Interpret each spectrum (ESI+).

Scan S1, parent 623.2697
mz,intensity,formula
164.070,28,C9H10NO2+
287.104,7,
289.082,8,C14H13N2O5+
305.113,43,C15H17N2O5+
422.170,10,C23H24N3O5+
424.191,5,C28H26NO3+
435.768,5,
442.198,36,C23H28N3O6+
460.208,21,C23H30N3O7+
466.161,7,C24H24N3O7+
468.177,38,C24H26N3O7+
484.165,8,
543.261,17,
561.268,62,
605.261,48,C32H37N4O8+ (loss of H2O)
623.269,100,C32H39N4O9+ precursor
Interpretation: Ion C32H39N4O9+, likely [M+H]+ of C32H38N4O9; structure open. This scan alone may not settle the call. Estimated probability 0.70. tR 4.4 min.

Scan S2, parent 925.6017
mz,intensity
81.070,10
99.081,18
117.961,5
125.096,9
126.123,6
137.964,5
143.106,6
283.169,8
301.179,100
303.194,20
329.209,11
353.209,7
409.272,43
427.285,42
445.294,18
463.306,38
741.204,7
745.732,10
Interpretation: Composition C54H85O12+; not identified further. tR 4.4 min.

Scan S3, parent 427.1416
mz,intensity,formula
69.070,15,C5H9+
97.065,8,C6H9O+
121.032,100,C4H9O2S+
277.107,8,C15H17O5+
282.124,8,
283.168,8,
287.127,7,C17H19O4+
299.127,9,C18H19O4+
300.135,18,
301.179,8,C19H25O3+
307.117,68,C16H19O6+
328.130,34,C19H20O5+•
331.226,14,
345.134,12,C19H21O6+ (loss of CH6O2S)
346.141,16,C19H22O6+•
353.210,10,
409.273,20,
427.142,45,C20H27O8S+ precursor
Interpretation: Ion C20H27O8S+, likely [M+H]+ of C20H26O8S; structure open. Class: Naphthopyrans. This scan alone may not settle the call. Estimated probability 0.80. tR 4.4 min.

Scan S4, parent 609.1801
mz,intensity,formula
301.069,4,
313.070,6,C17H13O6+
325.069,4,
343.081,35,C18H15O7+
367.081,8,C20H15O7+
373.090,3,
381.098,3,
397.091,9,C21H17O8+
409.091,6,
427.102,24,C22H19O9+
445.112,43,C22H21O10+
463.123,100,C22H23O11+
609.182,14,C28H33O15+ precursor
Interpretation: [M+H]+ of C28H32O15; a weak lead is COc1cc(-c2cc(=O)c3c(O)c(C4OC(CO)C(O)C(O)C4OC4OC(C)C(O)C(O)C4O)c(O)cc3o2)ccc1O or something close to it. Estimated probability 0.52. tR 4.4 min.

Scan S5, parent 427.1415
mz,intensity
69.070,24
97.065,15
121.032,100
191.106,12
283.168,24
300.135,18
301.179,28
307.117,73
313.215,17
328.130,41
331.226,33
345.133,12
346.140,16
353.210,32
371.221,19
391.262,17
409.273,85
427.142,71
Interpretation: Ion formula probably C20H27O8S+. This scan alone may not settle the call. tR 4.4 min.

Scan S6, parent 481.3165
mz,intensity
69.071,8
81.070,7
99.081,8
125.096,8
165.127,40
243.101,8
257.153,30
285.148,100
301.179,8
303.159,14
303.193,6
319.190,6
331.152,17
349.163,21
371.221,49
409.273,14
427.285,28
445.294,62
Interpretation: Composition C27H45O7+; not identified further. tR 4.4 min.

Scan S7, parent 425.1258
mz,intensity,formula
121.032,100,C4H9O2S+
200.083,9,
201.054,9,C12H9O3+
223.112,8,C16H15O+
251.106,9,C17H15O2+
252.114,13,C17H16O2+•
269.117,8,C17H17O3+
270.124,9,
275.091,12,C15H15O5+
280.109,14,C18H16O3+•
297.111,6,
298.119,52,C18H18O4+•
305.101,54,C16H17O6+
326.114,27,
343.118,21,C19H19O6+ (loss of CH6O2S)
344.125,14,C19H20O6+•
407.116,9,C20H23O7S+ (loss of H2O)
425.126,82,C20H25O8S+ precursor
Interpretation: [M+H]+ of C20H24O8S; a weak lead is C[S+]([O-])CC(C)(O)C1OC(=O)C=C2C3(C)C4OC4CC4(C)C(=O)OC(C43)C3OC231 or something close to it. Class: Naphthopyrans. Estimated probability 0.52. tR 4.4 min.

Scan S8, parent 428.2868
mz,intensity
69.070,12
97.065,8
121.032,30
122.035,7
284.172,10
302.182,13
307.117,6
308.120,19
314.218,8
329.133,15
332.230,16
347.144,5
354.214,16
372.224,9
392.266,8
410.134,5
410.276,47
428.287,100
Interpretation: Ion formula probably C27H39O4+. The selected precursor is its M+1 isotope peak. tR 4.4 min.

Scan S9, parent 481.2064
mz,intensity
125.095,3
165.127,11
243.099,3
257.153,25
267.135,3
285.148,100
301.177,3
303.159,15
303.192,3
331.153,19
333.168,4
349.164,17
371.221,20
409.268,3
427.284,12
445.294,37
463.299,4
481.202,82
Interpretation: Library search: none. Formula: undetermined. Precursor loses C5H8O4 to 349.164. Fragments with one fitting formula: 165.127 C11H17O+. tR 4.4 min.

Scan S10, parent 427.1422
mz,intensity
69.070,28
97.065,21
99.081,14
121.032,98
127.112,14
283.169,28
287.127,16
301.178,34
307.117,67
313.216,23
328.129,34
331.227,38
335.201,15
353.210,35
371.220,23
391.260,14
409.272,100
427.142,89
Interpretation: Ion formula probably C20H27O8S+. This scan alone may not settle the call. tR 4.4 min.

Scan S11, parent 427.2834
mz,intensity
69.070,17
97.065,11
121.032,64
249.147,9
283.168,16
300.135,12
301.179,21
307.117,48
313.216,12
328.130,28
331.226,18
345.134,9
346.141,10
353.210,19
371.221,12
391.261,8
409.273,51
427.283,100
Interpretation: Ion formula probably C27H39O4+. tR 4.4 min.

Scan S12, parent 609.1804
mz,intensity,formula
301.070,3,
313.070,5,
325.070,5,C18H13O6+
343.081,31,C18H15O7+
367.079,7,
373.091,3,
397.092,6,C21H17O8+
409.090,5,
427.101,21,
445.112,40,C22H21O10+
463.123,100,C22H23O11+
609.180,13,C28H33O15+ precursor
Interpretation: [M+H]+ of C28H32O15; a weak lead is COc1cc(-c2cc(=O)c3c(O)c(C4OC(CO)C(O)C(O)C4OC4OC(C)C(O)C(O)C4O)c(O)cc3o2)ccc1O or something close to it. Estimated probability 0.52. tR 4.4 min.

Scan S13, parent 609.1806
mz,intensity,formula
166.086,4,
301.070,4,
313.070,7,C17H13O6+
325.070,4,
343.081,34,C18H15O7+
367.081,8,C20H15O7+
373.091,3,
397.091,8,C21H17O8+
409.091,6,
427.102,22,C22H19O9+
445.112,43,C22H21O10+
463.123,100,C22H23O11+
609.180,12,C28H33O15+ precursor
Interpretation: [M+H]+ of C28H32O15; a weak lead is COc1cc(-c2cc(=O)c3c(O)c(C4OC(CO)C(O)C(O)C4OC4OC(C)C(O)C(O)C4O)c(O)cc3o2)ccc1O or something close to it. Estimated probability 0.52. tR 4.4 min.

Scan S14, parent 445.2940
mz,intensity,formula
69.071,9,C5H9+
81.070,10,C6H9+
97.065,8,C6H9O+
99.081,17,C6H11O+
127.112,6,C8H15O+
165.127,21,C11H17O+
249.148,6,C15H21O3+
283.168,9,
301.179,34,C19H25O3+
313.216,6,C21H29O2+
329.211,12,C21H29O3+
331.227,9,C21H31O3+
353.210,7,
371.221,100,
391.263,6,C27H35O2+ (loss of 3 H2O)
409.272,17,
427.283,53,C27H39O4+ (loss of H2O)
445.294,92,C27H41O5+ precursor
Interpretation: Composition C27H41O5+; not identified further. Class: Steroids and steroid derivatives. Estimated probability 1.00. tR 4.4 min.

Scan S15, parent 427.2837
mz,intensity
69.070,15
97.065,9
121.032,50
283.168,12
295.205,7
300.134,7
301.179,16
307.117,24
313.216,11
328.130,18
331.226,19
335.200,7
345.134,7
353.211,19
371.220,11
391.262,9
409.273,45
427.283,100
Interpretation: Ion formula probably C27H39O4+. tR 4.4 min.

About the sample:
Species: Podocarpus macrophyllus
MS platform: Orbitrap Fusion
Study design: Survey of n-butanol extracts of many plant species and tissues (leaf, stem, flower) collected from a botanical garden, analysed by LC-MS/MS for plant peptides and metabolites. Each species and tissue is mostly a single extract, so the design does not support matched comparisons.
Material: stem
Setting: botanical garden, adult live plants
Data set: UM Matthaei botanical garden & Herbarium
Keywords: Plant peptides
Accession: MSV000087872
